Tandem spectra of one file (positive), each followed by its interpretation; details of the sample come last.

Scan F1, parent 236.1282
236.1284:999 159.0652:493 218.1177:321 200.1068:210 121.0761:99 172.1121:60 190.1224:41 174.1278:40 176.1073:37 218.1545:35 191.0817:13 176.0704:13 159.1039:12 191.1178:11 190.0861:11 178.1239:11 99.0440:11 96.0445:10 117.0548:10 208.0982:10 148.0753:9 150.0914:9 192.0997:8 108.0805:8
The ion is C13H18NO3+. Eluted at 2.4 min.

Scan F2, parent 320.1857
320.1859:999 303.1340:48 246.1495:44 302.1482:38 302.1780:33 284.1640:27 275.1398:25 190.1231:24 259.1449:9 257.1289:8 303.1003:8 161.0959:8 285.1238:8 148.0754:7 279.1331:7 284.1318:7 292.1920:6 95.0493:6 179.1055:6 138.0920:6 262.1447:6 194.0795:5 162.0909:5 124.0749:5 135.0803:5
The ion is C18H26NO4+. A better scan would help confirm this. Eluted at 2.7 min.

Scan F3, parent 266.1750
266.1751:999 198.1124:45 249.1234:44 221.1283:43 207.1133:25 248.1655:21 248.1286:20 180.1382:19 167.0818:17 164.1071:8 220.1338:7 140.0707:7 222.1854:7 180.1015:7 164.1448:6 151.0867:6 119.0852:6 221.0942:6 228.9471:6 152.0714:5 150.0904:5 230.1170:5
Ion formula probably C15H24NO3+. Eluted at 2.4 min.

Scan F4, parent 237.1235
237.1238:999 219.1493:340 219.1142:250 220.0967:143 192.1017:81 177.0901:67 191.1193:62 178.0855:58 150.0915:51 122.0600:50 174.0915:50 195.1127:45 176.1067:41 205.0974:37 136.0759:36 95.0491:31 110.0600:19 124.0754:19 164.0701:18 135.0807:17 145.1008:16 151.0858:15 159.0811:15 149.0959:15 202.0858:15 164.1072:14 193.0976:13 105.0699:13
The ion is C12H17N2O3+. Eluted at 2.7 min.
Fragment ions: m/z 237.1238 C12H17N2O3+ precursor; m/z 220.0967 C12H14NO3+ (loss of NH3); m/z 205.0974 C11H13N2O2+ (loss of CH4O); m/z 202.0858 C12H12NO2+ (loss of H2O + NH3); m/z 195.1127 C10H15N2O2+ (loss of C2H2O); m/z 192.1017 C11H14NO2+ (loss of CH3NO); m/z 178.0855 C10H12NO2+ (loss of C2H5NO); m/z 177.0901 C11H13O2+ (loss of CH4N2O); m/z 176.1067 C11H14NO+ (loss of CH3NO2); m/z 174.0915 C11H12NO+ (loss of CH5NO2); m/z 164.1072 C10H14NO+ (loss of C2H3NO2); m/z 164.0701 C9H10NO2+ (loss of C3H7NO); m/z 159.0811 C11H11O+ (loss of CH6N2O2); m/z 151.0858 C8H11N2O+ (loss of C4H6O2); m/z 150.0915 C9H12NO+ (loss of C3H5NO2); m/z 149.0959 C10H13O+ (loss of C2H4N2O2); m/z 145.1008 C11H13+ (loss of CH4N2O3); m/z 136.0759 C8H10NO+ (loss of C4H7NO2); m/z 135.0807 C9H11O+ (loss of C3H6N2O2); m/z 124.0754 C7H10NO+ (loss of C5H7NO2); m/z 122.0600 C7H8NO+ (loss of C5H9NO2); m/z 110.0600 C6H8NO+ (loss of C6H9NO2); m/z 95.0491 C6H7O+ (loss of C6H10N2O2)

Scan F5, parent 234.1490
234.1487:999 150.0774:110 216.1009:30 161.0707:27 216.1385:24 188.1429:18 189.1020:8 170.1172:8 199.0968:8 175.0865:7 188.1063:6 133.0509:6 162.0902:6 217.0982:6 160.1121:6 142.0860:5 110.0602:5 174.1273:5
Ion formula probably C14H20NO2+. Eluted at 2.8 min.

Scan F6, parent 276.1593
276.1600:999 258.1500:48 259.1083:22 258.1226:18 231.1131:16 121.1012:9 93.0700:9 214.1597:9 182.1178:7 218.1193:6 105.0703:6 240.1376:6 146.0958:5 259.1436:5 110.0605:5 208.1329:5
Ion formula probably C16H22NO3+. Eluted at 2.5 min.

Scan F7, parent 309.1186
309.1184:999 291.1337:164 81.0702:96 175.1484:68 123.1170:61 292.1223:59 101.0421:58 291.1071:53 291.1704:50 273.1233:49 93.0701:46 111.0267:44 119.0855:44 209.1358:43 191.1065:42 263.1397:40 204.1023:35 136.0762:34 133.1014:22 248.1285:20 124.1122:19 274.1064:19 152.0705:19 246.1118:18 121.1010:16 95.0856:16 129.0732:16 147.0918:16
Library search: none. No formula scored well. Precursor loses H2O to 291.1071. Low-mass fragments fit 152.0705 C8H10NO2+, 147.0918 C9H11N2+, 136.0762 C8H10NO+, 124.1122 C8H14N+, 95.0856 C7H11+, 93.0701 C7H9+, 81.0702 C6H9+. Eluted at 2.5 min.

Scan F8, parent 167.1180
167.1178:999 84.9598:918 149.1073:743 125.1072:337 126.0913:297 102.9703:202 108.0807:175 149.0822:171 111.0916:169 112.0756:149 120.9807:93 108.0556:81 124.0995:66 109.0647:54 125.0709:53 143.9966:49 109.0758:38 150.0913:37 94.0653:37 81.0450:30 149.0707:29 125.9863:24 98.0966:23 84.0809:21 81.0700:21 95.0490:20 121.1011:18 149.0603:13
The ion is C9H15N2O+. Eluted at 2.6 min.
Fragment ions: m/z 167.1178 C9H15N2O+ precursor; m/z 150.0913 C9H12NO+ (loss of NH3); m/z 149.1073 C9H13N2+ (loss of H2O); m/z 126.0913 C7H12NO+ (loss of C2H3N); m/z 125.1072 C7H13N2+ (loss of C2H2O); m/z 125.0709 C6H9N2O+ (loss of C3H6); m/z 112.0756 C6H10NO+ (loss of C3H5N); m/z 111.0916 C6H11N2+ (loss of C3H4O); m/z 109.0758 C6H9N2+ (loss of C3H6O); m/z 109.0647 C7H9O+ (loss of C2H6N2); m/z 108.0807 C7H10N+ (loss of C2H5NO); m/z 94.0653 C6H8N+ (loss of C3H7NO)

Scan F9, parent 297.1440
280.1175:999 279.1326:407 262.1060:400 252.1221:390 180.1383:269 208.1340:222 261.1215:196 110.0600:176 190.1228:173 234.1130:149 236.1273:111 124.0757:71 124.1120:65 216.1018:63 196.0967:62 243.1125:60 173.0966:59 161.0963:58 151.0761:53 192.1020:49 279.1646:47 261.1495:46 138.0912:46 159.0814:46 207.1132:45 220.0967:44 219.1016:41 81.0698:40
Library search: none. No formula scored well. Precursor loses NH3 to 280.1175, H2O to 279.1326, H2O + NH3 to 262.1060, CH3NO to 252.1221. Low-mass fragments fit 124.1120 C8H14N+, 124.0757 C7H10NO+, 110.0600 C6H8NO+. Eluted at 2.8 min.

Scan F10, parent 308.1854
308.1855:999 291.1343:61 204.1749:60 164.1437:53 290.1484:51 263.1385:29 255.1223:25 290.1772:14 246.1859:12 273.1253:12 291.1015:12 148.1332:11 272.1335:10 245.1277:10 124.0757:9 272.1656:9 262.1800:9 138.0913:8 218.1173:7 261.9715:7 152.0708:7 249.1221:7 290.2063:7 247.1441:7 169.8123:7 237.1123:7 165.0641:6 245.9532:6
Ion formula probably C17H26NO4+. The call may need more than this one scan. Eluted at 2.5 min.

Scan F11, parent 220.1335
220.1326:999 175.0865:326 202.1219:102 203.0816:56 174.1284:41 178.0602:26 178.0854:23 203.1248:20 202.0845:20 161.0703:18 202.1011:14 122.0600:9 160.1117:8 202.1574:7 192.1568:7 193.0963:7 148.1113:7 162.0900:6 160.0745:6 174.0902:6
C13H18NO2+; most likely C13H17NO2 as [M+H]+. No structure assigned. Eluted at 2.8 min.

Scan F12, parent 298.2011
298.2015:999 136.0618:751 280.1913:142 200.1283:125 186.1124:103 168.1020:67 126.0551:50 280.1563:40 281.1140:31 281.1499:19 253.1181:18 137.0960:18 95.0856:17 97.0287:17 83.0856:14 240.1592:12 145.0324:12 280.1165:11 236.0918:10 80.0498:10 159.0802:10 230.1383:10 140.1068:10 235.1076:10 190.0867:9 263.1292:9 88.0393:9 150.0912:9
Ion formula probably C16H28NO4+. A better scan would help confirm this. Eluted at 2.5 min.

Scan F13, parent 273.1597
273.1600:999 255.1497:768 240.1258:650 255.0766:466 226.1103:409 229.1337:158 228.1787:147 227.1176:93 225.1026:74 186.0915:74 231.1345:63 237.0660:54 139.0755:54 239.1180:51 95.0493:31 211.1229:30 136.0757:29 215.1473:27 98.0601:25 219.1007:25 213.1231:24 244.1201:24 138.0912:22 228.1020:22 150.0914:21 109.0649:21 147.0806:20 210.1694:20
C16H21N2O2+; most likely C16H20N2O2 as [M+H]+. No structure assigned. Eluted at 2.4 min.
Fragment ions: m/z 273.1600 C16H21N2O2+ precursor; m/z 255.1497 C16H19N2O+ (loss of H2O); m/z 240.1258 C15H16N2O+•; m/z 239.1180 C15H15N2O+ (loss of CH6O); m/z 229.1337 C14H17N2O+ (loss of C2H4O); m/z 227.1176 C14H15N2O+ (loss of C2H6O); m/z 226.1103 C14H14N2O+•; m/z 225.1026 C14H13N2O+ (loss of C2H8O); m/z 186.0915 C12H12NO+ (loss of C4H9NO); m/z 139.0755 C8H11O2+ (loss of C8H10N2); m/z 95.0493 C6H7O+ (loss of C10H14N2O)

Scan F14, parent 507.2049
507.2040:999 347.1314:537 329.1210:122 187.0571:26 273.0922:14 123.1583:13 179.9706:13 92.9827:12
Ion formula probably C20H36NaO13+. Eluted at 2.8 min.
Fragment ions: m/z 507.2040 C20H36NaO13+ precursor; m/z 347.1314 C13H24NaO9+ (loss of C7H12O4); m/z 329.1210 C13H22NaO8+ (loss of C7H14O5); m/z 187.0571 C6H12NaO5+

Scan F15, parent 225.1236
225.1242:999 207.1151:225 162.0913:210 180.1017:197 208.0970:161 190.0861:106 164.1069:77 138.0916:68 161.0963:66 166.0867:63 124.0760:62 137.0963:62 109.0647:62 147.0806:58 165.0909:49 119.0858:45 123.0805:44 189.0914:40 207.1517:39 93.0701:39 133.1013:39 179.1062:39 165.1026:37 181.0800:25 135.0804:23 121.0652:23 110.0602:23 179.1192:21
C11H17N2O3+; most likely C11H16N2O3 as [M+H]+. No structure assigned. Eluted at 2.8 min.
Fragment ions: m/z 225.1242 C11H17N2O3+ precursor; m/z 208.0970 C11H14NO3+ (loss of NH3); m/z 190.0861 C11H12NO2+ (loss of H2O + NH3); m/z 180.1017 C10H14NO2+ (loss of CH3NO); m/z 166.0867 C9H12NO2+ (loss of C2H5NO); m/z 165.1026 C9H13N2O+ (loss of C2H4O2); m/z 165.0909 C10H13O2+ (loss of CH4N2O); m/z 164.1069 C10H14NO+ (loss of CH3NO2); m/z 162.0913 C10H12NO+ (loss of CH5NO2); m/z 147.0806 C10H11O+ (loss of CH6N2O2); m/z 138.0916 C8H12NO+ (loss of C3H5NO2); m/z 137.0963 C9H13O+ (loss of C2H4N2O2); m/z 135.0804 C9H11O+ (loss of C2H6N2O2); m/z 133.1013 C10H13+ (loss of CH4N2O3); m/z 124.0760 C7H10NO+ (loss of C4H7NO2); m/z 123.0805 C8H11O+ (loss of C3H6N2O2); m/z 121.0652 C8H9O+ (loss of C3H8N2O2); m/z 119.0858 C9H11+ (loss of C2H6N2O3); m/z 110.0602 C6H8NO+ (loss of C5H9NO2); m/z 109.0647 C7H9O+ (loss of C4H8N2O2); m/z 93.0701 C7H9+ (loss of C4H8N2O3)

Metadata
Source given for the study: environmental samples
Instrument: Q Exactive
Sample: method: C18 reverse phase, Q Exactive, positive ESI; extract: solid phase extraction (PPL), methanol; material: dissolved organic matter from seawater (PPL extract)
Study: Lab ETNP 2017 and 2018
Accession: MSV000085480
